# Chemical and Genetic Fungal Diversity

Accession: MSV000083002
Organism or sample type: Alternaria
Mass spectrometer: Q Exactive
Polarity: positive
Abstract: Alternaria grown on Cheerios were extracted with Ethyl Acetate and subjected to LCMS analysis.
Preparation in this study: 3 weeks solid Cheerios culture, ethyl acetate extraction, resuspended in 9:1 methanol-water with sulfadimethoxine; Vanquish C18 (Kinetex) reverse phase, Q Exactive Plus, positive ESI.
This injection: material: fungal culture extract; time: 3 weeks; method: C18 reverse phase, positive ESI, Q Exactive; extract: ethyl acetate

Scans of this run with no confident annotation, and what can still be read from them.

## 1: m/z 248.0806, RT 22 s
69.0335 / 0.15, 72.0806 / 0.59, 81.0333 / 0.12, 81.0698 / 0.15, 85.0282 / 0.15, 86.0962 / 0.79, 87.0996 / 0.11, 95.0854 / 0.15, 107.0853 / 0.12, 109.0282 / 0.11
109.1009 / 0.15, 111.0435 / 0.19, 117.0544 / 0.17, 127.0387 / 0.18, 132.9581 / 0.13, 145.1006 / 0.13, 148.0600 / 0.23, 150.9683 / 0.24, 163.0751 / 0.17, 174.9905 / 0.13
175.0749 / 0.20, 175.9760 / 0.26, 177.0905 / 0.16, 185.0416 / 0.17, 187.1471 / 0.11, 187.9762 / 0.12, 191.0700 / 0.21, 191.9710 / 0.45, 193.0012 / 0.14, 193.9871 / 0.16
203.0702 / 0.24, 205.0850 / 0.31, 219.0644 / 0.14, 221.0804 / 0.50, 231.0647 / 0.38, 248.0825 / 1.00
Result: By mass alone: 127.0387 C6H7O3+, 117.0544 C5H9O3+, 111.0435 C6H7O2+, 109.0282 C6H5O2+, 95.0854 C7H11+, 86.0962 C5H12N+, 85.0282 C4H5O2+, 81.0698 C6H9+, 81.0333 C5H5O+, 72.0806 C4H10N+, 69.0335 C4H5O+. Often a marker: 86.0962 (leucine or isoleucine immonium); isomers are possible.

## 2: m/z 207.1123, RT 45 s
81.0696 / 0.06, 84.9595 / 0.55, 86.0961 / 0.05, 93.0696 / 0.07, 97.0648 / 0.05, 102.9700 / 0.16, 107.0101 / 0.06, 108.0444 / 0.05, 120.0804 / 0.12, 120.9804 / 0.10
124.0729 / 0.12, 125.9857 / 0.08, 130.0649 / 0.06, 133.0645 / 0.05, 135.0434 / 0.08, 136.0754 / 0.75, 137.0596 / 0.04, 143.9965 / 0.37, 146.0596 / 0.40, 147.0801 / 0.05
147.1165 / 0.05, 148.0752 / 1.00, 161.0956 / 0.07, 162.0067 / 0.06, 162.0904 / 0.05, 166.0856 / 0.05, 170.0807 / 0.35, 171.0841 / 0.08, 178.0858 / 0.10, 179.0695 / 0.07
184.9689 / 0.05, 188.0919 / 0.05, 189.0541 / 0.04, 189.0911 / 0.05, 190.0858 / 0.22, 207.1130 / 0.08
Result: Likely formula C11H14N2O2 ([M+H]+, ion C11H15N2O2+).
Fragment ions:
81.0696 C6H9+
86.0961 C5H12N+
93.0696 C7H9+
97.0648 C6H9O+
108.0444 C6H6NO+
120.0804 C8H10N+
130.0649 C9H8N+
133.0645 C9H9O+
135.0434 C8H7O2+
136.0754 C8H10NO+
137.0596 C8H9O2+
146.0596 C9H8NO+
147.0801 C10H11O+
148.0752 C9H10NO+
162.0904 C10H12NO+
166.0856 C9H12NO2+
178.0858 C10H12NO2+
190.0858 C11H12NO2+
207.1130 C11H15N2O2+ (precursor)

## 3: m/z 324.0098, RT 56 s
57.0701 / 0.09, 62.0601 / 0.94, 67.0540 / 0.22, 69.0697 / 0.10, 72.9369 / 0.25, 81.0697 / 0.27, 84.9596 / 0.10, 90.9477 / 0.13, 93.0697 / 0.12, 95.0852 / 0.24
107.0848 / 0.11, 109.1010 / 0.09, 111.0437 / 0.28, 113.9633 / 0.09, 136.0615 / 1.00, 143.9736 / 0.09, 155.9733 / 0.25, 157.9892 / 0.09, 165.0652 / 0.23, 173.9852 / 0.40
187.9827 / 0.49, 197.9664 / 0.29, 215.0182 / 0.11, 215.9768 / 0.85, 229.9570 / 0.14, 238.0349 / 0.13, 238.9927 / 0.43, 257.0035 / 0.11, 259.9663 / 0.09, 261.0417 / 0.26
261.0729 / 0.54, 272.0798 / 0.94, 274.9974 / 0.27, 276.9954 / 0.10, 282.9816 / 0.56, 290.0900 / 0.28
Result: By mass alone: 111.0437 C6H7O2+, 109.1010 C8H13+, 107.0848 C8H11+, 95.0852 C7H11+, 93.0697 C7H9+, 81.0697 C6H9+, 69.0697 C5H9+, 67.0540 C5H7+, 62.0601 C2H8NO+, 57.0701 C4H9+.

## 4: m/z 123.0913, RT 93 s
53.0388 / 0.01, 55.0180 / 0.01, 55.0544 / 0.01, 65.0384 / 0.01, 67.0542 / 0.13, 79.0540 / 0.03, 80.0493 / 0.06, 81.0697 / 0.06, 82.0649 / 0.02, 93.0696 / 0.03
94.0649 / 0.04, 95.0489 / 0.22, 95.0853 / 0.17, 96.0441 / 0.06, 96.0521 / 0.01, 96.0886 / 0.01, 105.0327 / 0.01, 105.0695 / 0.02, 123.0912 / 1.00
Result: Likely formula C7H10N2 ([M+H]+, ion C7H11N2+).

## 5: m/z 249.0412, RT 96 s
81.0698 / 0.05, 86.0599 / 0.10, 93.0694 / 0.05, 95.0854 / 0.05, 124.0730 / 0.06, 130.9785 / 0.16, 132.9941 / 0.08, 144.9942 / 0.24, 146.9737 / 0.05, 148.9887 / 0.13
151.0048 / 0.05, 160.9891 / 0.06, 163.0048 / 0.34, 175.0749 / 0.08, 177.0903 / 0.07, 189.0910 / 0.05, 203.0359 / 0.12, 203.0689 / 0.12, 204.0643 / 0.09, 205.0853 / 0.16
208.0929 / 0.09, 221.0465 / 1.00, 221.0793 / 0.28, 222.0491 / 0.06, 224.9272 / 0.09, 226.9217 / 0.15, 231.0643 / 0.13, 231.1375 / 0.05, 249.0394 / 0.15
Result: Losses from the precursor: CO to 221.0465, CH2O2 to 203.0359. By mass alone: 95.0854 C7H11+, 81.0698 C6H9+.

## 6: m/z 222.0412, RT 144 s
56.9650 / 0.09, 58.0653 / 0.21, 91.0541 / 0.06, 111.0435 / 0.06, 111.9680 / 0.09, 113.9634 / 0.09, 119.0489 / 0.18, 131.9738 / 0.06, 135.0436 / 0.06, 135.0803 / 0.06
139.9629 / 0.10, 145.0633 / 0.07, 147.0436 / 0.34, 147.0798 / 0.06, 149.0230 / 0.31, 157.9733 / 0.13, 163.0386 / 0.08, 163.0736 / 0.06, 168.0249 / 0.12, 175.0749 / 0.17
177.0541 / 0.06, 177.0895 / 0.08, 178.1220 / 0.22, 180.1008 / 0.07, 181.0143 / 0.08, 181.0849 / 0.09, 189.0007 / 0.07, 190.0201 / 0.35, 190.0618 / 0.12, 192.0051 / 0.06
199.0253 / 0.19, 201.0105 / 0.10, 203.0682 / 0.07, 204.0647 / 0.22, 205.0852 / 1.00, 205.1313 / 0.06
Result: By mass alone: 111.0435 C6H7O2+, 91.0541 C7H7+.

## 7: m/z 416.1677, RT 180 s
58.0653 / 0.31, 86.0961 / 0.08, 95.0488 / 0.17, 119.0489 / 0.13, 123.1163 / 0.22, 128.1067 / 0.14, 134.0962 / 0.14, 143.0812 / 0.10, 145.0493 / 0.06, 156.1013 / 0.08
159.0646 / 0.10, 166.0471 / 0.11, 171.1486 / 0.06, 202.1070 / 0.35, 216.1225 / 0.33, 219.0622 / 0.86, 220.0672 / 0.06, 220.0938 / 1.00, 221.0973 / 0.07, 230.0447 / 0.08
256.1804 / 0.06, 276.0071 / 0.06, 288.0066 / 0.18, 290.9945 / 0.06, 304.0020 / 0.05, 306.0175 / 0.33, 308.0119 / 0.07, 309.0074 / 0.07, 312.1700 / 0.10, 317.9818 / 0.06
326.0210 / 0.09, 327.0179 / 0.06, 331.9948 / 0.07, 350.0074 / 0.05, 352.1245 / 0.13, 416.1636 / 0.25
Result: By mass alone: 171.1486 C9H19N2O+, 159.0646 C7H11O4+, 156.1013 C8H14NO2+, 145.0493 C6H9O4+, 143.0812 C6H11N2O2+, 134.0962 C9H12N+, 128.1067 C7H14NO+, 123.1163 C9H15+, 95.0488 C6H7O+, 86.0961 C5H12N+, 58.0653 C3H8N+.

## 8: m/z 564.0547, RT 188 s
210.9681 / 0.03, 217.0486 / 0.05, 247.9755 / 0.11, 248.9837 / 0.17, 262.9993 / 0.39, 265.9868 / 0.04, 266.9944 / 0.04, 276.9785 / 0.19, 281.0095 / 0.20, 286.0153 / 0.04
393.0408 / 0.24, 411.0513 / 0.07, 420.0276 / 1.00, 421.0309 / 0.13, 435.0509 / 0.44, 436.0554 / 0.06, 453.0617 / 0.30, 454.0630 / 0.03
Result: Ranked ion formulas (unconfirmed): C22H18N3O13S+ 0.12.

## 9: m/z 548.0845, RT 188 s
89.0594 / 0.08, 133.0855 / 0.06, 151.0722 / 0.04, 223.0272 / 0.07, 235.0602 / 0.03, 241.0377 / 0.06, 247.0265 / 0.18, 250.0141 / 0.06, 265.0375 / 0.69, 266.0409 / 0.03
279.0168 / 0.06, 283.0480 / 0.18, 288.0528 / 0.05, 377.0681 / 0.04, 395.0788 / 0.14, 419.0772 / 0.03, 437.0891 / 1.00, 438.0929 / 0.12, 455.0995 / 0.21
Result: By mass alone: 133.0855 C6H13O3+, 89.0594 C4H9O2+.

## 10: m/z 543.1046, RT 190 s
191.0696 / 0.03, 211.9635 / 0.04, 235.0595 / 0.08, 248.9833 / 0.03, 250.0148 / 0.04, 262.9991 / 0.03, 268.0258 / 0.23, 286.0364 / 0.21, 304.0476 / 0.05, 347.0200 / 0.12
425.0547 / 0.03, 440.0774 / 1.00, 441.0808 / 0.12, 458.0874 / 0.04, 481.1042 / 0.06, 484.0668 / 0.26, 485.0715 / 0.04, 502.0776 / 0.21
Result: Ranked ion formulas (unconfirmed): C17H27N4O12S2+ 0.13.

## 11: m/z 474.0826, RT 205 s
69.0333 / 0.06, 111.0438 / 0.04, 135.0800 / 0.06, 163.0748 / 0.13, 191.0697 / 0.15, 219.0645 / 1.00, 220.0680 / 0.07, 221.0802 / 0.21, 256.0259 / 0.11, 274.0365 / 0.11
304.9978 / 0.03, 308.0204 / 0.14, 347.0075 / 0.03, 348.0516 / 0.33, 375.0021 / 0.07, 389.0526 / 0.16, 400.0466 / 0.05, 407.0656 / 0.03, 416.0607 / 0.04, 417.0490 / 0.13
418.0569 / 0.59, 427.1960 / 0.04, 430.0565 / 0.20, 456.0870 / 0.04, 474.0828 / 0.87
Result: By mass alone: 135.0800 C9H11O+, 69.0333 C4H5O+.

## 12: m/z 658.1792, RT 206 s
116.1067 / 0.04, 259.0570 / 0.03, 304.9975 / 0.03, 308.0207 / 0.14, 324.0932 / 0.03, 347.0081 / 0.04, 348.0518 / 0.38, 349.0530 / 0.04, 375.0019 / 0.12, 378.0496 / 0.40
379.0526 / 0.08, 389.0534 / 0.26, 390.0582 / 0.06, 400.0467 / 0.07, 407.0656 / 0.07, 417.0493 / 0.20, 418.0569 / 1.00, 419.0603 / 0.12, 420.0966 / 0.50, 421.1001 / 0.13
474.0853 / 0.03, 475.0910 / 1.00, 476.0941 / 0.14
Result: Ranked ion formulas (unconfirmed): C28H38NO13P2+ 0.09.

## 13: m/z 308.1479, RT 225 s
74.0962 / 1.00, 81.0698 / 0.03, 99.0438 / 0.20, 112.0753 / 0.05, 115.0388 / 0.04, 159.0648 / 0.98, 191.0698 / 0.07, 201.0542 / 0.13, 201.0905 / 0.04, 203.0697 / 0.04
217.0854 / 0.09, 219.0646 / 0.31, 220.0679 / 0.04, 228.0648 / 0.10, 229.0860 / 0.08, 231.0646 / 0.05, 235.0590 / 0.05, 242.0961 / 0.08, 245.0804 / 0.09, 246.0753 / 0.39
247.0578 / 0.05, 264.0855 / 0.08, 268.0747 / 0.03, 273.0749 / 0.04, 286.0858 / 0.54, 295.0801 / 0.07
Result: Tentative composition C16H22NO5+.
Fragment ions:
74.0962 C4H12N+
99.0438 C5H7O2+
112.0753 C6H10NO+
115.0388 C5H7O3+
159.0648 C7H11O4+
191.0698 C11H11O3+
201.0905 C13H13O2+
203.0697 C12H11O3+
217.0854 C13H13O3+
219.0646 C12H11O4+
228.0648 C13H10NO3+
229.0860 C14H13O3+
231.0646 C13H11O4+
235.0590 C12H11O5+
245.0804 C14H13O4+
246.0753 C13H12NO4+
264.0855 C13H14NO5+

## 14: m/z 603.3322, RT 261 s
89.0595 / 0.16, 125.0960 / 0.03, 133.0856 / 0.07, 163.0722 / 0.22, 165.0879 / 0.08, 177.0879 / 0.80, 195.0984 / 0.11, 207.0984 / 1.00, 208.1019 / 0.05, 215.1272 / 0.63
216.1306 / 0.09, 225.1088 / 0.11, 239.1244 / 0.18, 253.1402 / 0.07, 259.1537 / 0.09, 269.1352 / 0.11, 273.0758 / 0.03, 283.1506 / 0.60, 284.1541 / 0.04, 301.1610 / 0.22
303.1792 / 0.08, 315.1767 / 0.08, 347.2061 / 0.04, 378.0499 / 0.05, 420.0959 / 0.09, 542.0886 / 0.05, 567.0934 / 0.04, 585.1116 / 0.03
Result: By mass alone: 133.0856 C6H13O3+, 89.0595 C4H9O2+. Often a marker: 89.0595 (polyethylene glycol unit); isomers are possible.

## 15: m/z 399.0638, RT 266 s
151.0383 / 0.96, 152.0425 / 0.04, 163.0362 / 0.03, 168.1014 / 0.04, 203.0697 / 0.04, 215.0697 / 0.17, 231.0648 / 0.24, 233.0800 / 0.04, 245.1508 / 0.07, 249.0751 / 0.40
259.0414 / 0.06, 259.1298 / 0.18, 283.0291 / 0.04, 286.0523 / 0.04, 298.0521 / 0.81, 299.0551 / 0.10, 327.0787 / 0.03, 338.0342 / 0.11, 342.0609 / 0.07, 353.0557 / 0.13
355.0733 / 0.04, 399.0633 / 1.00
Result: Ranked ion formulas (unconfirmed): C19H15N2O6S+ 0.47.

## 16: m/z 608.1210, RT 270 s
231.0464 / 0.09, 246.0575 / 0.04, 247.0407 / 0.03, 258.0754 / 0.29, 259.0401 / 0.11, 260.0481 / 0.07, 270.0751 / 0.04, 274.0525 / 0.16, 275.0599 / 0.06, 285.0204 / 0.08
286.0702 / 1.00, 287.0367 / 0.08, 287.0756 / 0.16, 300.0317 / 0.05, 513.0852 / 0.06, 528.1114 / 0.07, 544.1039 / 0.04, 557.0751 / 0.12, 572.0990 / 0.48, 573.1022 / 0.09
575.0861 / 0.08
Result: Ranked ion formulas (unconfirmed): C24H27NNaO16+ 0.14. Losses from the precursor: 2 H2O to 572.0990.
